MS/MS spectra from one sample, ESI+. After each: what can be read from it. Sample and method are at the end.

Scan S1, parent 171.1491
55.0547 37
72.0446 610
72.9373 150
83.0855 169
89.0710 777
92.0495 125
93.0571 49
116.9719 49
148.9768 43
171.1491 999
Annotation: Tentatively 3-Cyclohexyl-1,1-dimethylurea, CN(C)C(=O)NC1CCCCC1 (C9H18N2O, [M+H]+). RT = 9.3 min.
Peak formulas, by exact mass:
55.0547 C4H7+
72.0446 C3H6NO+
83.0855 C6H11+
89.0710 C3H9N2O+
92.0495 C6H6N+
171.1491 C9H19N2O+ (precursor)
Candidates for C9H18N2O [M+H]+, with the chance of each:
3-Cyclohexyl-1,1-dimethylurea, CN(C)C(=O)NC1CCCCC1 0.59
none of these 0.41

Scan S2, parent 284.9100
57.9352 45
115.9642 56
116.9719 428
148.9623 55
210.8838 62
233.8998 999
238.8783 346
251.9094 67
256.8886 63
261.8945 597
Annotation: Likely inorganic or metal-containing ion. RT = 9.8 min

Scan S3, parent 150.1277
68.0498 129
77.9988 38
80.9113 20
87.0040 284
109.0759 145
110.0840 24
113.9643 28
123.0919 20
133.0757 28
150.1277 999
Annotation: Best ion formula, uncertain: C10H16N+. RT = 9.4 min

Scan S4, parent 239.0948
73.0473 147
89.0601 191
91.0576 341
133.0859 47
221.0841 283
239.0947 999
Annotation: Likely siloxane background ion. RT = 9.4 min

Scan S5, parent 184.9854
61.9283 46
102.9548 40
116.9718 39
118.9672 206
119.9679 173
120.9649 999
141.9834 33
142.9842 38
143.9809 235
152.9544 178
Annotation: Likely inorganic or metal-containing ion. RT = 9.9 min

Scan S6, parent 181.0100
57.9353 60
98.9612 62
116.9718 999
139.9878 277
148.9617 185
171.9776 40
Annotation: Likely inorganic or metal-containing ion. RT = 9.5 min

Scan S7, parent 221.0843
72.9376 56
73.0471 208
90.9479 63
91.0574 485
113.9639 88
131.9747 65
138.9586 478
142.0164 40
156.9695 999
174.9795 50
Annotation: Likely inorganic or metal-containing ion. RT = 9.5 min

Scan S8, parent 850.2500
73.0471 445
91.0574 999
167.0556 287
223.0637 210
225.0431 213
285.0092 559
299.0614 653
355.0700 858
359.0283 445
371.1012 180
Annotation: Likely siloxane background ion. RT = 9.9 min

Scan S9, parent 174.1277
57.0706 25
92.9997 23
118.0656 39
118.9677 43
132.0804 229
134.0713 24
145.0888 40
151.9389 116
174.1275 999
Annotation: Tentatively 2,2,4-Trimethyl-1,2-dihydroquinoline, CC1=CC(C)(C)Nc2ccccc21 (C12H15N, [M+H]+). RT = 9.3 min.
Peak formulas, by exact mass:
57.0706 C4H9+
118.0656 C8H8N+
132.0804 C9H10N+
145.0888 C10H11N+•
174.1275 C12H16N+ (precursor)
Candidates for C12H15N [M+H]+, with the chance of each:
2,2,4-Trimethyl-1,2-dihydroquinoline, CC1=CC(C)(C)Nc2ccccc21 0.62
3-(2-methylpropyl)-1H-indole, CC(C)Cc1c[nH]c2ccccc12 0.04
none of these 0.34

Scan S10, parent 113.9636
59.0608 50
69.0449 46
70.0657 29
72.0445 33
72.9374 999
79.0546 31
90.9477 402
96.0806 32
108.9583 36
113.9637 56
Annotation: Probably not a sample metabolite as such: iron adduct ion, FeC2H4NO+. RT = 9.4 min

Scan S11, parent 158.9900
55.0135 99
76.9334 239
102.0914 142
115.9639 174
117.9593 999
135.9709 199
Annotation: Likely inorganic or metal-containing ion. RT = 9.9 min

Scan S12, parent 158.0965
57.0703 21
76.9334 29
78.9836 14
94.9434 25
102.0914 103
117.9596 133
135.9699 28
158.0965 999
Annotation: Likely inorganic or metal-containing ion. A better scan would help confirm this. RT = 9.4 min

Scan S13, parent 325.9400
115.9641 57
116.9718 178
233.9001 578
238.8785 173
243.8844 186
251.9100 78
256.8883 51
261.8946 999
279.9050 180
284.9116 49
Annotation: Likely inorganic or metal-containing ion. RT = 9.6 min

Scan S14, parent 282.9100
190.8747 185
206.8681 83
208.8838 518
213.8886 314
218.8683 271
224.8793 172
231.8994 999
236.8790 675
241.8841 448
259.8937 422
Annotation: Likely inorganic or metal-containing ion. RT = 9.3 min

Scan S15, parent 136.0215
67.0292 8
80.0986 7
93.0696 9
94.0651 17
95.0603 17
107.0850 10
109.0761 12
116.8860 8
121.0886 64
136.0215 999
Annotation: Best ion formula, uncertain: C7H6NS+. A better scan would help confirm this. RT = 9.5 min

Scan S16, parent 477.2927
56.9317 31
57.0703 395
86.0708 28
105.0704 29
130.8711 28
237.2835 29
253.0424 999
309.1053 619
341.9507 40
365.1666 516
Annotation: Best ion formula, uncertain: C28H43FO3P+. RT = 9.5 min.
Peak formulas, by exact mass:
57.0703 C4H9+
309.1053 C16H19FO3P+
365.1666 C20H27FO3P+
Candidates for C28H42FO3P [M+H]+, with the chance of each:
CC(C)(C)c1ccc(OP(=O)(F)Oc2ccc(C(C)(C)C)cc2C(C)(C)C)c(C(C)(C)C)c1 0.49
none of these 0.51

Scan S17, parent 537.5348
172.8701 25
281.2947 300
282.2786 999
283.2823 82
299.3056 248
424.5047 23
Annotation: Tentatively N-[2-(hexadecanoylamino)ethyl]hexadecanamide, CCCCCCCCCCCCCCCC(=O)NCCNC(=O)CCCCCCCCCCCCCCC or a related isomer (C34H68N2O2, [M+H]+). Class: Fatty Acyls. RT = 9.7 min.
Peak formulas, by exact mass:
281.2947 C18H37N2+
282.2786 C18H36NO+
299.3056 C18H39N2O+
Candidates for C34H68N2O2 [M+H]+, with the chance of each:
N-[2-(hexadecanoylamino)ethyl]hexadecanamide, CCCCCCCCCCCCCCCC(=O)NCCNC(=O)CCCCCCCCCCCCCCC 0.68
none of these 0.32

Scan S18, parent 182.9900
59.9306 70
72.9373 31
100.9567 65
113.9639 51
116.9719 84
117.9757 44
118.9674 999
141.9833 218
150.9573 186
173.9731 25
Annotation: Likely inorganic or metal-containing ion. RT = 9.4 min

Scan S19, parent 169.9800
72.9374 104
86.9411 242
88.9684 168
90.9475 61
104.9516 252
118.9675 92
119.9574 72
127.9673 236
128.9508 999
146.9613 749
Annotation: Likely inorganic or metal-containing ion. RT = 9.7 min

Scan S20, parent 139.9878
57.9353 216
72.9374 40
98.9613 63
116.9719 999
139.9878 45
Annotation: Likely inorganic or metal-containing ion. RT = 9.6 min

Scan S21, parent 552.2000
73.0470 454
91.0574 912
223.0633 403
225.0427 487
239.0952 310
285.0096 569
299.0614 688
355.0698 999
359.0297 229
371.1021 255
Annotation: Likely siloxane background ion. RT = 9.5 min

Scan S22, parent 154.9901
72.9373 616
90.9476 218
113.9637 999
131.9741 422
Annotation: Likely inorganic or metal-containing ion. RT = 9.4 min

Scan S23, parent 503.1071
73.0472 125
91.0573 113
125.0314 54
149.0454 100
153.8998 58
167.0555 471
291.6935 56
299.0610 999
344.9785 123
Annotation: Likely siloxane background ion. RT = 9.6 min

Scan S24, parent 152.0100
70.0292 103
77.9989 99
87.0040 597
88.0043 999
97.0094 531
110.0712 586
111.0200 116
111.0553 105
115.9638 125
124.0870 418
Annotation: By mass alone: 70.0292 C3H4NO+. RT = 9.4 min

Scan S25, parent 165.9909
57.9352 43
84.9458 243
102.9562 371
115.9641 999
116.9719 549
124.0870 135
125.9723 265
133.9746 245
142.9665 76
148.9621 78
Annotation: Likely inorganic or metal-containing ion. RT = 9.7 min

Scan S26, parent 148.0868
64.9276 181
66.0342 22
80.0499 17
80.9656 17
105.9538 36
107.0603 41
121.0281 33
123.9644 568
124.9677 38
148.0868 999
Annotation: C8H10N3+; most likely C8H9N3 as [M+H]+. No structure assigned. RT = 9.4 min

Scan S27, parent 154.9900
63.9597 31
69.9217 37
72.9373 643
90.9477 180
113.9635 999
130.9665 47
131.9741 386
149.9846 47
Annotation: Likely inorganic or metal-containing ion. RT = 9.9 min

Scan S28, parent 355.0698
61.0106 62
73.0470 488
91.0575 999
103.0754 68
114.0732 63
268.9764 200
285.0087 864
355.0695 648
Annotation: Likely siloxane background ion. RT = 9.9 min

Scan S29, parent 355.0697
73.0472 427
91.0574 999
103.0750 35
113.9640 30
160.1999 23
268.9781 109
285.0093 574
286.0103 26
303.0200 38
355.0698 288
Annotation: Likely siloxane background ion. RT = 9.4 min

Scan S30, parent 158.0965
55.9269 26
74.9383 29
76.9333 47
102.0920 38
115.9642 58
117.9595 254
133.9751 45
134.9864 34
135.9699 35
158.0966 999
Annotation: Likely inorganic or metal-containing ion. RT = 9.9 min

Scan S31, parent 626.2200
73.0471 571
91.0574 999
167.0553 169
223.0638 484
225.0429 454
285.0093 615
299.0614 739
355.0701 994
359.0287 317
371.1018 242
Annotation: Likely siloxane background ion. RT = 9.8 min

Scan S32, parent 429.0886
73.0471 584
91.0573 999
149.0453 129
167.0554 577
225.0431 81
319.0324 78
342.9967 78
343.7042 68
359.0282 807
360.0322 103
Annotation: Likely siloxane background ion. RT = 9.8 min

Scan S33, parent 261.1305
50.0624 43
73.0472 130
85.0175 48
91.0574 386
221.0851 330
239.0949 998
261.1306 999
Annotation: Best ion formula, uncertain: C10H22NaO6+. Another ion of the same compound would help confirm this. Some main peaks are unassigned, so the spectrum may be mixed. RT = 9.4 min

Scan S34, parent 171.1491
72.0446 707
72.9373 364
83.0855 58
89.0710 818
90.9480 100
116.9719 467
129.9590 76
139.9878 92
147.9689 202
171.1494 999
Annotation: Tentatively 3-Cyclohexyl-1,1-dimethylurea, CN(C)C(=O)NC1CCCCC1 (C9H18N2O, [M+H]+). A better scan would help confirm this. RT = 9.8 min.
Peak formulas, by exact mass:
72.0446 C3H6NO+
83.0855 C6H11+
89.0710 C3H9N2O+
171.1494 C9H19N2O+ (precursor)
Candidates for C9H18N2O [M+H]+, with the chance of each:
3-Cyclohexyl-1,1-dimethylurea, CN(C)C(=O)NC1CCCCC1 0.64
none of these 0.36

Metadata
Sample origin: Mus musculus
MS platform: Q Exactive
Extract: methanol-water (1:1)
Time: pre sleep deprivation
Method: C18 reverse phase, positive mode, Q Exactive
Strain: C57BL/6N
Treatment: MV
Latitude and longitude as deposited: 42.06 N, 87.67 W
Material: stool
Sleep: sleep deprivation
Project: ONR Primary - Stool
